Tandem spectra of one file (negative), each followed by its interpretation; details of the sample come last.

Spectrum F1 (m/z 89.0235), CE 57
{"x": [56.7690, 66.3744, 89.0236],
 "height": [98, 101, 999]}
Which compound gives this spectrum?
Ion formula C3H5O3-; adduct and structure open. A better scan would help confirm this. Retention time: 1.7 min.

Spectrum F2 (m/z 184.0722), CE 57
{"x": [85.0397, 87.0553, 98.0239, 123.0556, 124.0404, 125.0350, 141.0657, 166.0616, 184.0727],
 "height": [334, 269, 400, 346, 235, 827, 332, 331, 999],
 "annotation": ["C3H5N2O- loss of C4H5NO2", "C3H7N2O- loss of C4H3NO2", "C4H4NO2- loss of C3H6N2O", "C6H7N2O- loss of CH3NO2", "C6H6NO2- loss of CH4N2O", "C5H5N2O2- loss of C2H5NO", "C6H9N2O2- loss of HNCO", "C7H8N3O2- loss of H2O", "precursor"]}
Best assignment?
[M-H]- of C7H11N3O3; a weak lead is 2-(5-methyl-3,6-dioxopiperazin-2-yl)acetamide, CC1NC(=O)C(CC(N)=O)NC1=O or something close to it. Likely class: Carboxylic acids and derivatives. Retention time: 1.6 min.
Chance of each structure for C7H11N3O3 [M-H]-: 0.68 2-(5-methyl-3,6-dioxopiperazin-2-yl)acetamide, CC1NC(=O)C(CC(N)=O)NC1=O; 0.32 other

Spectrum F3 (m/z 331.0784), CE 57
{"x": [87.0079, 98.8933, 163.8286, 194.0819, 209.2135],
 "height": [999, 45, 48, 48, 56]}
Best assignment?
Ranked ion formulas (unconfirmed): C12H15N2O9- (score 0.35, explains 65%). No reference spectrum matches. Retention time: 1.7 min.

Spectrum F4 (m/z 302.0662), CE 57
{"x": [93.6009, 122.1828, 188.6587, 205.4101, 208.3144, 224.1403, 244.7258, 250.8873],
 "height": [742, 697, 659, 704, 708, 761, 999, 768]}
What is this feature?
Ion formula C10H13ClN5O4-; adduct and structure open. Another ion of the same compound would help confirm this. Much of the strong signal is not assigned to this ion. Retention time: 1.7 min.

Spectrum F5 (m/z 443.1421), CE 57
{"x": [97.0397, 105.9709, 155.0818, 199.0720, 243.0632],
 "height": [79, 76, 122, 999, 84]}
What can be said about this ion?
Ranked ion formulas (unconfirmed): C15H28N2O11P- (score 0.09, explains 100%). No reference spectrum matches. Retention time: 1.7 min.

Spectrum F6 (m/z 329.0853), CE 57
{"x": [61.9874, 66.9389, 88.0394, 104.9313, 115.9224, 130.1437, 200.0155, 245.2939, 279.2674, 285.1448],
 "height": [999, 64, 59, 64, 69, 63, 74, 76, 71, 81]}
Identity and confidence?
Ranked ion formulas (unconfirmed): C8H18N4O8P- (score 0.33, explains 45%); C13H12F3N4O3- (score 0.28, explains 45%). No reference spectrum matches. Retention time: 1.7 min.

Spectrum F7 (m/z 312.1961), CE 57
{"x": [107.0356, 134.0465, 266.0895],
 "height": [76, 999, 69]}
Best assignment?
Ranked ion formulas (unconfirmed): C12H30N3O4S- (score 0.29, explains 86%). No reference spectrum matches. The spectrum may be mixed. Retention time: 1.8 min.

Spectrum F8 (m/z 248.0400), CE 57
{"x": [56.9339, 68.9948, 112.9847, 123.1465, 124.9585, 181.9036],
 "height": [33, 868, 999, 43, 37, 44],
 "annotation": ["", "CF3- loss of C6H5N5O2", "C2F3O2- loss of C5H5N5", "", "", ""]}
Best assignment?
[M+CF3COO]- of C5H5N5, probably Adenine, Nc1nc[nH]c2ncnc1-2. Another ion of the same compound would help confirm this. Retention time: 1.7 min.

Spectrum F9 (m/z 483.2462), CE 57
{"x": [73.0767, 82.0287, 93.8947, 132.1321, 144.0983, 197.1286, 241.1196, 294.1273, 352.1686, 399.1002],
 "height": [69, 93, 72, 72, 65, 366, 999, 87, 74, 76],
 "annotation": ["C3H9N2-", "C4H4NO-", "", "", "", "C10H17N2O2-", "", "C10H20N3O7- loss of C12H15NO", "C13H26N3O8- loss of C9H9N", ""]}
Which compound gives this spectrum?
Tentative composition C22H35N4O8-. Retention time: 1.7 min.

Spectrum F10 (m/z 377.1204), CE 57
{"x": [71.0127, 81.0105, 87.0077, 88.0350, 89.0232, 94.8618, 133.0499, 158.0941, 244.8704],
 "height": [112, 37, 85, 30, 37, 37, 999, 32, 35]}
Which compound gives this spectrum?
No formula scored well. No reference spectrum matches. Retention time: 1.7 min.

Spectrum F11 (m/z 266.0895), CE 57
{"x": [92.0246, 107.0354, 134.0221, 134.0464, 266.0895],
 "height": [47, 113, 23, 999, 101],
 "annotation": ["C4H2N3- loss of C6H10N2O4", "", "", "C5H4N5- deprotonated adenine", "precursor"]}
Best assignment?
[M-H]- of C10H13N5O4, probably Adenosine, Nc1ncnc2c1ncn2C1OC(CO)C(O)C1O. Retention time: 1.7 min.
Chance of each structure for C10H13N5O4 [M-H]-: 0.78 Adenosine, Nc1ncnc2c1ncn2C1OC(CO)C(O)C1O; 0.22 other

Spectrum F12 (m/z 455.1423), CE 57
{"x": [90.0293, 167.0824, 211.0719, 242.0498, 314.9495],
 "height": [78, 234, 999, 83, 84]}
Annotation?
Ranked ion formulas (unconfirmed): C18H23N4O10- (score 0.34, explains 88%). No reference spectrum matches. Retention time: 1.7 min.

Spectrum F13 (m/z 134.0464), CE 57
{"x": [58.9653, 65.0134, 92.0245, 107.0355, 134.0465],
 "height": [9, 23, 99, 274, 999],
 "annotation": ["", "C3HN2- loss of C2H3N3", "C4H2N3- loss of CH2N2", "C4H3N4- loss of HCN", "precursor"]}
What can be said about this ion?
[M-H]- of C5H5N5; best candidate, uncertain: Adenine, Nc1nc[nH]c2ncnc1-2. A better scan would help confirm this. Retention time: 1.7 min.
Chance of each structure for C5H5N5 [M-H]-: 0.61 Adenine, Nc1nc[nH]c2ncnc1-2; 0.39 other

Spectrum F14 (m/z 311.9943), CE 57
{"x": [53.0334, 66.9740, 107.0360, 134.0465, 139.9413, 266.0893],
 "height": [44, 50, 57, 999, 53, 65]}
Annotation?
Ranked ion formulas (unconfirmed): C8H11NO8PS- (score 0.31, explains 78%). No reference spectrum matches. The spectrum may be mixed. Retention time: 1.7 min.

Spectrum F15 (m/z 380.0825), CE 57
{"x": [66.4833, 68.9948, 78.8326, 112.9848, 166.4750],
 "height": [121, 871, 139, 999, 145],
 "annotation": ["", "CF3-", "", "C2F3O2-", ""]}
What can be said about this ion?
[M+CF3COO]- of C10H13N5O4, probably Adenosine, Nc1ncnc2c1ncn2C1OC(CO)C(O)C1O. Another ion of the same compound would help confirm this. Retention time: 1.7 min.

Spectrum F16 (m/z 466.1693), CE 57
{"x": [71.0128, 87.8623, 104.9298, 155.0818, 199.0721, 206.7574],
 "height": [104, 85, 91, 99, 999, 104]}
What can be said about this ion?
Ranked ion formulas (unconfirmed): C15H33NO13P- (score 0.14, explains 64%). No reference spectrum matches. Retention time: 1.7 min.

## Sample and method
Mass spectrometer: Thermo Q Exactive HF hybrid Orbitrap
This injection: run type: medium control; material: bacterial growth medium; dose: 20 µM; treatment: Tolterodinetartrate; medium: Brain Heart Infusion; chromatography: HILIC; ACQUITY UPLC BEH Amide (150 x 2.1mm,1.7um)
Project: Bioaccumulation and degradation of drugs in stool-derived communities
